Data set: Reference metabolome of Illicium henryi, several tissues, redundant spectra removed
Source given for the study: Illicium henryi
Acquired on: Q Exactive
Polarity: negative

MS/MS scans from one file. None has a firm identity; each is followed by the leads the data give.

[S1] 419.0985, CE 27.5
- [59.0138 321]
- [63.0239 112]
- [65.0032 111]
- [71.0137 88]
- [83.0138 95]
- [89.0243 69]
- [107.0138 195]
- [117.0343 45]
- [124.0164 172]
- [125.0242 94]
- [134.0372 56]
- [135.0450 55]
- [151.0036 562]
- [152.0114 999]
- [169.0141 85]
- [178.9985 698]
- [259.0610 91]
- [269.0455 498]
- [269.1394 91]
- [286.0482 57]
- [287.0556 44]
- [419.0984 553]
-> Fragment formulas: 269.0455 C15H9O5-, 125.0242 C6H5O3-, 83.0138 C4H3O2-, 65.0032 C4HO-, 63.0239 C5H3-, 59.0138 C2H3O2-. [M-H]- of C20H20O10; a weak lead is Tetrahydoxy-flavanone pentoside, O=C1c2c(O)cc(O)cc2OC(c2ccc(O)cc2)C1OC1OCC(O)C(O)C1O or something close to it. Likely class: Flavonoids.

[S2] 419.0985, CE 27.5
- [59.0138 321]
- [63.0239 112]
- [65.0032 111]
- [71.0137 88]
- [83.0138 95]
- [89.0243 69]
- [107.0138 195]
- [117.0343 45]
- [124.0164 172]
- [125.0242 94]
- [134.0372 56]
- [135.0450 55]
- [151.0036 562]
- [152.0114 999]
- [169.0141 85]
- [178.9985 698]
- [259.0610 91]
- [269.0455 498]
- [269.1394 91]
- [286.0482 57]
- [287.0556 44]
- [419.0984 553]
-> Peaks explained: 269.0455 C15H9O5-, 59.0138 C2H3O2-. [M-H]- of C20H20O10; a weak lead is Tetrahydoxy-flavanone pentoside, O=C1c2c(O)cc(O)cc2OC(c2ccc(O)cc2)C1OC1OCC(O)C(O)C1O or something close to it.

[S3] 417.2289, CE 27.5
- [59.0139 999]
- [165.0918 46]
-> Ion formula probably C24H33O6-.

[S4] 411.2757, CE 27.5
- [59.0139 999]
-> Ion formula probably C23H39O6-.

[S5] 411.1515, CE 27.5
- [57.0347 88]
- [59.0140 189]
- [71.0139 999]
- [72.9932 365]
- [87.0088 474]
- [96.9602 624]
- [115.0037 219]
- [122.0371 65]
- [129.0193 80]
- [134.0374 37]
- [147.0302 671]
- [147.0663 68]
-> Formula candidates: C17H31O7S2- (score 0.09, explains 95%). By mass alone: 147.0663 C6H11O4-, 147.0302 C5H7O5-, 115.0037 C4H3O4-, 87.0088 C3H3O3-, 72.9932 C2HO3-, 71.0139 C3H3O2-, 59.0140 C2H3O2-, 57.0347 C3H5O-.

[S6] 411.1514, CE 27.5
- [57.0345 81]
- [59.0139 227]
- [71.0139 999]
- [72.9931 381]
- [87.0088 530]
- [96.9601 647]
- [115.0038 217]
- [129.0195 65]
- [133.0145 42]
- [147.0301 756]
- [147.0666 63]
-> Formula candidates: C17H31O7S2- (score 0.08, explains 92%). By mass alone: 147.0301 C5H7O5-, 129.0195 C5H5O4-, 115.0038 C4H3O4-, 87.0088 C3H3O3-, 72.9931 C2HO3-, 71.0139 C3H3O2-, 59.0139 C2H3O2-, 57.0345 C3H5O-.

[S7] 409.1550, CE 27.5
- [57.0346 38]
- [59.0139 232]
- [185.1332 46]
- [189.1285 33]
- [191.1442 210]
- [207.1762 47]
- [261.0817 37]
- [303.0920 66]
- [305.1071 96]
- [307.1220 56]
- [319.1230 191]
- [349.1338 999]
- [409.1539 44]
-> Formula candidates: C17H29O9S- (score 0.09, explains 89%). Losses from the precursor: C2H4O2 to 349.1338. By mass alone: 59.0139 C2H3O2-.

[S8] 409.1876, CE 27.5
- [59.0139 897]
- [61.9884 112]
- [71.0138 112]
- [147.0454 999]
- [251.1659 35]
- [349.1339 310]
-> By mass alone: 71.0138 C3H3O2-, 59.0139 C2H3O2-.
